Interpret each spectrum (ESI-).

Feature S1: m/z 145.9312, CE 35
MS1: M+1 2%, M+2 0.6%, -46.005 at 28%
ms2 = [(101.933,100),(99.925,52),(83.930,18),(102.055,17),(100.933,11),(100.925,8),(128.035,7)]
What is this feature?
Likely inorganic or metal-containing ion. Estimated probability 0.80. RT 4.4 min.

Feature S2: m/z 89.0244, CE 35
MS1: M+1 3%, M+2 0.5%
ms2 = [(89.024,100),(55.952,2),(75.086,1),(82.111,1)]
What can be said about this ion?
Ion formula probably C3H5O3-. RT 4.5 min.

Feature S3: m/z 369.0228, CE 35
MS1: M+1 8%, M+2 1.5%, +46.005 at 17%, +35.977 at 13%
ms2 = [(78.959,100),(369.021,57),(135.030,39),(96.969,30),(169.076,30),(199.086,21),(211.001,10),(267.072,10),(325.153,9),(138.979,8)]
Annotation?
[M+Na-2H]- of C10H13N4O8P, probably Inosine-5'-monophosphate, O=c1nc[nH]c2c1ncn2C1OC(COP(=O)(O)O)C(O)C1O. Another ion of the same compound would help confirm this. Estimated probability 0.84. RT 4.4 min.
Fragment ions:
  369.021 = precursor
  267.072 = C10H11N4O5- from *OCC1OC(n2cnc3c(=O)nc[nH]c32)C(O)C1O
  138.979 = C2H4O5P-
  96.969 = H2O4P- dihydrogen phosphate
  78.959 = O3P- metaphosphate

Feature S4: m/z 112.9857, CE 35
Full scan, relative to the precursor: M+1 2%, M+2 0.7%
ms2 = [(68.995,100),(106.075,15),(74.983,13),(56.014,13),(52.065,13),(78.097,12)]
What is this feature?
[M-H]- of C2HF3O2; best candidate, uncertain: Trifluoroacetic acid, O=C(O)C(F)(F)F. Estimated probability 0.53. RT 4.4 min.
Candidates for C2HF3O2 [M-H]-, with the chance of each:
  Trifluoroacetic acid, O=C(O)C(F)(F)F (53%)
  2,2-difluoro-2-hydroxyacetyl fluoride, O=C(F)C(O)(F)F (11%)
  3,3,4-trifluorodioxetane, FC1OOC1(F)F (6%)
  none of these (30%)
Fragment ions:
  68.995 = CF3- loss of CO2

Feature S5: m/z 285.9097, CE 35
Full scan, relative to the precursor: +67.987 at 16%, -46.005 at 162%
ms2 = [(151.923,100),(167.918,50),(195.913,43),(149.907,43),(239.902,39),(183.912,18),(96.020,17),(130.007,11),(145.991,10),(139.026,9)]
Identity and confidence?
Likely inorganic or metal-containing ion. Estimated probability 0.80. RT 4.4 min.

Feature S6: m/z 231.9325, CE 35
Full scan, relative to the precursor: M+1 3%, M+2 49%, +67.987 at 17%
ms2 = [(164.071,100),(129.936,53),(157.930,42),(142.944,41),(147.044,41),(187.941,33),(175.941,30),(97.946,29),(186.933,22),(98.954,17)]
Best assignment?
Likely inorganic or metal-containing ion. This scan alone may not settle the call. Estimated probability 0.78. RT 4.3 min.

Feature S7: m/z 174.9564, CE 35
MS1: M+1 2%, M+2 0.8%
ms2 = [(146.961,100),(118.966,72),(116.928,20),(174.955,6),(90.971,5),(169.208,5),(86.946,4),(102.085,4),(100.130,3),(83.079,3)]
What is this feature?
Likely calcium adduct ion: CaC3H3O6-. Estimated probability 0.89. RT 4.5 min.

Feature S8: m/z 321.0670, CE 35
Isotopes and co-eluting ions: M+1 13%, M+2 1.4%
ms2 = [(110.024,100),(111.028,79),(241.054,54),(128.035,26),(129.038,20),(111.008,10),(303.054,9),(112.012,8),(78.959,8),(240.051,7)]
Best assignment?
Ion formula probably C11H14NO10-. What was isolated is the M+1 isotope of that ion. RT 4.3 min.

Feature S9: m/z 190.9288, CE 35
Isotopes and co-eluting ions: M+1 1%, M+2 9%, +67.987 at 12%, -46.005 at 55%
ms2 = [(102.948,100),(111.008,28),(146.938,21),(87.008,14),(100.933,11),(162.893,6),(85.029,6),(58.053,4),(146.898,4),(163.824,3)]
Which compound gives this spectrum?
Likely inorganic or metal-containing ion. Estimated probability 0.80. RT 4.5 min.

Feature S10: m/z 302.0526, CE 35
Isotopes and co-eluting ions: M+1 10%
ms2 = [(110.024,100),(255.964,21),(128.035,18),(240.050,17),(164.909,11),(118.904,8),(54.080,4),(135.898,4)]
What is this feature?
Ion C11H12NO9-, likely [M-H]- of C11H13NO9; structure open. This scan alone may not settle the call. Estimated probability 0.91. RT 4.5 min.
Candidates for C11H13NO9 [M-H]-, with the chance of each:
  O=C(O)CCC(C(=O)O)N1C(=O)CC(O)(CC(=O)O)C1=O (11%)
  O=C(O)C=C(CC(=O)NC(CCC(=O)O)C(=O)O)C(=O)O (in silico) (10%)
  none of these (79%)
Fragment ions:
  240.050 = C10H10NO6- loss of CH2O3
  128.035 = C5H6NO3-
  110.024 = C5H4NO2-

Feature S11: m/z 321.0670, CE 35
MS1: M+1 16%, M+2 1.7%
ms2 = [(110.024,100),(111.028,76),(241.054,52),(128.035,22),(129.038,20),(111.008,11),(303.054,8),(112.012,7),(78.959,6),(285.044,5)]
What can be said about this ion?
Ion formula probably C11H14NO10-. What was isolated is the M+1 isotope of that ion. RT 4.3 min.

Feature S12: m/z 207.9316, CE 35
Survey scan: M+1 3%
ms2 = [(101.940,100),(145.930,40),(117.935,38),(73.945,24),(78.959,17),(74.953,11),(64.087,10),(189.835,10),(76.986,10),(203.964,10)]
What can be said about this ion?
Likely inorganic or metal-containing ion. Estimated probability 0.80. RT 4.5 min.

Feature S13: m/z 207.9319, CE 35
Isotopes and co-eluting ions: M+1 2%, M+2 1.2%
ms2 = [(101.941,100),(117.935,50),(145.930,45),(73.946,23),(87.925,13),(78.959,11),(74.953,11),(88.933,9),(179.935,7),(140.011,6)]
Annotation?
Likely inorganic or metal-containing ion. Estimated probability 0.80. RT 4.4 min.

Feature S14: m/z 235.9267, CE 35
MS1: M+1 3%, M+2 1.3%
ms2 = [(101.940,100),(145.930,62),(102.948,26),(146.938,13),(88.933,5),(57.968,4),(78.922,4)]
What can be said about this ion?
Likely inorganic or metal-containing ion. Estimated probability 0.80. RT 4.4 min.

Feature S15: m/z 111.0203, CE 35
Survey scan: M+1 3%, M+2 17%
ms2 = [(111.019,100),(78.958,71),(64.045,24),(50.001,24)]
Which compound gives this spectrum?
Ion formula probably C4H3N2O2-. Some main peaks are unassigned, so the spectrum may be mixed. RT 4.4 min.

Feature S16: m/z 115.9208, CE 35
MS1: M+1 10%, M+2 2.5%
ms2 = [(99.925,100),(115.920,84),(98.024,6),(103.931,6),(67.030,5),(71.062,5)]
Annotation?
Likely inorganic or metal-containing ion. Estimated probability 0.65. RT 4.4 min.

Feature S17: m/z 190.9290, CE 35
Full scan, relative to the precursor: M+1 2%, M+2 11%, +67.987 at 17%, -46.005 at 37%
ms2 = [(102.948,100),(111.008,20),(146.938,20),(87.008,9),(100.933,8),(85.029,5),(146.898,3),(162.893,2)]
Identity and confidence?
Likely inorganic or metal-containing ion. Estimated probability 0.80. RT 4.3 min.

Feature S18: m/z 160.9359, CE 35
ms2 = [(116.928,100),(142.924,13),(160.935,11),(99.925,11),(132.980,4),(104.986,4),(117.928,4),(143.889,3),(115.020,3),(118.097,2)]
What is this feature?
Likely inorganic or metal-containing ion. Estimated probability 0.80. RT 4.3 min.

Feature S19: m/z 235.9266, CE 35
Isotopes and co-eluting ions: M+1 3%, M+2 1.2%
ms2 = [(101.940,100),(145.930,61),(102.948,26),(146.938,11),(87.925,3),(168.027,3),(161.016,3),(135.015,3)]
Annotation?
Likely inorganic or metal-containing ion. Estimated probability 0.80. RT 4.5 min.

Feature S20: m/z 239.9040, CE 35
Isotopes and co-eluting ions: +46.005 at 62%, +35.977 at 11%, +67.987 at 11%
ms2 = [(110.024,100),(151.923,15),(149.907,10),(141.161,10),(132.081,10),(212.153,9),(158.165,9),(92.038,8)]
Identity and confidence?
Likely inorganic or metal-containing ion. This scan alone may not settle the call. Estimated probability 0.78. RT 4.4 min.

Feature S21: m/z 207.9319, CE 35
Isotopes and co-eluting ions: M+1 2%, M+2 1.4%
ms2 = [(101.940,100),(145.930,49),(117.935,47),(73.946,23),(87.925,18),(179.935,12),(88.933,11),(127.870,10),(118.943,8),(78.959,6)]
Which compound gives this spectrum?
Likely inorganic or metal-containing ion. Estimated probability 0.80. RT 4.3 min.

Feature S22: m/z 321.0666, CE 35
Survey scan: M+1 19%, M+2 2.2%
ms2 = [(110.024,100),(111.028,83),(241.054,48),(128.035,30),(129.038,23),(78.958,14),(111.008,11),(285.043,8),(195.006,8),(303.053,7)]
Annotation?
Ion formula C11H14NO10-; adduct and structure open. What was isolated is the M+1 isotope of that ion. RT 4.4 min.

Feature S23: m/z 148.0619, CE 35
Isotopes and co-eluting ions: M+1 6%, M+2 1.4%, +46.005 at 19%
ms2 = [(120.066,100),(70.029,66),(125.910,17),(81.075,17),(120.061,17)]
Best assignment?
Ion C5H10NO4-, likely [M-H]- of C5H11NO4; structure open. This scan alone may not settle the call. Estimated probability 0.92. RT 4.3 min.
Candidates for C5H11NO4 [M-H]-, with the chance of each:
  N-[1,3-dihydroxy-2-(hydroxymethyl)propan-2-yl]formamide, O=CNC(CO)(CO)CO (44%)
  N-(2,3,4-trihydroxybutyl)formamide, O=CNCC(O)C(O)CO (4%)
  N-(1,3,4-trihydroxybutan-2-yl)formamide, O=CNC(CO)C(O)CO (3%)
  none of these (49%)
Fragment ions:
  120.066 = C4H10NO3- loss of CO
  70.029 = C3H4NO- loss of C2H6O3

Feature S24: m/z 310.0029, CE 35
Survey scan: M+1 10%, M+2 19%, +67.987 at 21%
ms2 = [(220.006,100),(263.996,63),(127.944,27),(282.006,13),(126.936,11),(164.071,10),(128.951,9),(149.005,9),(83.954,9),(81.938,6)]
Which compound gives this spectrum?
Mass differences fit CO to 282.006, CH2O2 to 263.996. No formula scored well. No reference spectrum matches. RT 4.5 min.

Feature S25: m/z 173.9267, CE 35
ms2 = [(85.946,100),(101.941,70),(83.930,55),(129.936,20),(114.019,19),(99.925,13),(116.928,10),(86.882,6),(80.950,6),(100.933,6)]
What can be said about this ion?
Likely inorganic or metal-containing ion. Estimated probability 0.80. The spectrum may be mixed. RT 4.4 min.

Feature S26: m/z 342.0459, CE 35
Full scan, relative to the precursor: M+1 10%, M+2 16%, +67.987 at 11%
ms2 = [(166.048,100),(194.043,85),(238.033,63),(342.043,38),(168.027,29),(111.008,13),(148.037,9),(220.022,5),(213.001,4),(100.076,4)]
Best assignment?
Ion C11H13NNaO10-, likely [M+Na-2H]- of C11H15NO10; structure open. Class: Carboxylic acids and derivatives. Another ion of the same compound would help confirm this. Estimated probability 0.81. RT 4.3 min.
Fragment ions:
  342.043 = precursor
  238.033 = C8H9NNaO6-
  220.022 = C8H7NNaO5-
  213.001 = C6H6NaO7-
  194.043 = C7H9NNaO4-
  168.027 = C5H7NNaO4-
  166.048 = C6H9NNaO3-
  148.037 = C6H7NNaO2-
  111.008 = C5H3O3-
  100.076 = C5H10NO-

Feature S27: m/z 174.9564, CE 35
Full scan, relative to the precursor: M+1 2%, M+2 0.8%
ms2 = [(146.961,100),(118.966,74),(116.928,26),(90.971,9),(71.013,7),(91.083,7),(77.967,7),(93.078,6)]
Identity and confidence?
Likely calcium adduct ion: CaC3H3O6-. Estimated probability 0.89. RT 4.4 min.

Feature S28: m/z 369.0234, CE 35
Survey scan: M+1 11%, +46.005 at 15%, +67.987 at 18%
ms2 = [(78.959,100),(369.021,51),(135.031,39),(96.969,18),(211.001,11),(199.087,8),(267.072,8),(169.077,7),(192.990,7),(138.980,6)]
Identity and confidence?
[M+Na-2H]- of C10H13N4O8P, probably Inosine-5'-monophosphate, O=c1nc[nH]c2c1ncn2C1OC(COP(=O)(O)O)C(O)C1O. Another ion of the same compound would help confirm this. Estimated probability 0.75. RT 4.3 min.
Fragment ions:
  369.021 = precursor
  267.072 = C10H11N4O5- from *OCC1OC(n2cnc3c(=O)nc[nH]c32)C(O)C1O
  138.980 = C2H4O5P-
  96.969 = H2O4P- dihydrogen phosphate
  78.959 = O3P- metaphosphate

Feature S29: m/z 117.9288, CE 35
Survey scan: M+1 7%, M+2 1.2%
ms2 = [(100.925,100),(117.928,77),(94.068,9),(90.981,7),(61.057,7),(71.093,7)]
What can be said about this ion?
Likely inorganic or metal-containing ion. Estimated probability 0.65. RT 4.4 min.

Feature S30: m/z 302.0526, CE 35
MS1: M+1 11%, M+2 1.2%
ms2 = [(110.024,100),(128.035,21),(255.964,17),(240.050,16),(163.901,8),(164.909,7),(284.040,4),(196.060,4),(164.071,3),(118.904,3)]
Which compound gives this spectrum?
Ion formula probably C11H12NO9-. This scan alone may not settle the call. Estimated probability 0.80. RT 4.4 min.
Fragment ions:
  284.040 = C11H10NO8- loss of H2O
  240.050 = C10H10NO6- loss of CH2O3
  128.035 = C5H6NO3-
  110.024 = C5H4NO2-

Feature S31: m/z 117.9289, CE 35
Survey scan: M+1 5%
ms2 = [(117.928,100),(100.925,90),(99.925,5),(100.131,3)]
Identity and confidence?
Likely inorganic or metal-containing ion. This scan alone may not settle the call. Estimated probability 0.77. RT 4.3 min.

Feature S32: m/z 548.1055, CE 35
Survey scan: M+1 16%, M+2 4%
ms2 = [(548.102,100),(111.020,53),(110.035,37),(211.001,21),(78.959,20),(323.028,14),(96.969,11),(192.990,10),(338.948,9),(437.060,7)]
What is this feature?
Tentatively Nc1ccn(C2OC(CO)C(OP(=O)(O)OCC3OC(n4ccc(=O)[nH]c4=O)C(O)C3O)C2O)c(=O)n1 or a related isomer (C18H24N5O13P, [M-H]-). Estimated probability 0.52. RT 4.5 min.
Candidates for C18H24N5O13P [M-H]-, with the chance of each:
  Nc1ccn(C2OC(CO)C(OP(=O)(O)OCC3OC(n4ccc(=O)[nH]c4=O)C(O)C3O)C2O)c(=O)n1 (41%)
  Nc1ccn(C2OC(COP(=O)(O)OC3C(CO)OC(n4ccc(=O)[nH]c4=O)C3O)C(O)C2O)c(=O)n1 (28%)
  none of these (31%)
Fragment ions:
  548.102 = precursor
  437.060 = C17H16N3O9P-•
  338.948 = C7H4N2O12P-
  192.990 = C5H6O6P-
  111.020 = C4H3N2O2-
  110.035 = C4H4N3O-
  96.969 = H2O4P-
  78.959 = O3P-

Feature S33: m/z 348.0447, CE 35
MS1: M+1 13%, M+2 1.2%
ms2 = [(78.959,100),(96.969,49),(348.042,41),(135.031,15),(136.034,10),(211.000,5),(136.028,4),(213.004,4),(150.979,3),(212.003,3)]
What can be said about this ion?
[M-H]- of C10H13N4O8P, probably Inosine-5'-monophosphate, O=c1nc[nH]c2c1ncn2C1OC(COP(=O)(O)O)C(O)C1O. What was isolated is the M+1 isotope of that ion. Estimated probability 0.75. RT 4.4 min.

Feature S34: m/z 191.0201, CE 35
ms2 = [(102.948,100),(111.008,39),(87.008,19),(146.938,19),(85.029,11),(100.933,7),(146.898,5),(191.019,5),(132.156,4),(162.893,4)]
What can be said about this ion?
Ion formula C6H7O7-; adduct and structure open. Some main peaks are unassigned, so the spectrum may be mixed. The spectrum may be mixed. RT 4.4 min.

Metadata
Organism or sample type: Homo sapiens
MS platform: Thermo Fusion Tribrid Orbitrap
Preparation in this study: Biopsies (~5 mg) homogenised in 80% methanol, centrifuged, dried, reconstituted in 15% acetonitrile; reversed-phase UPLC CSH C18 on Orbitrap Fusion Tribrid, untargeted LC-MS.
Clinical group: non-IBD control
Material: colon biopsy
Treatment: none (non-IBD control)
Sample metadata: chromatography: Reversed phase; ACQUITY UPLC CSH C18 (100 x 1 mm, 1.7 um); factor: Control
Study: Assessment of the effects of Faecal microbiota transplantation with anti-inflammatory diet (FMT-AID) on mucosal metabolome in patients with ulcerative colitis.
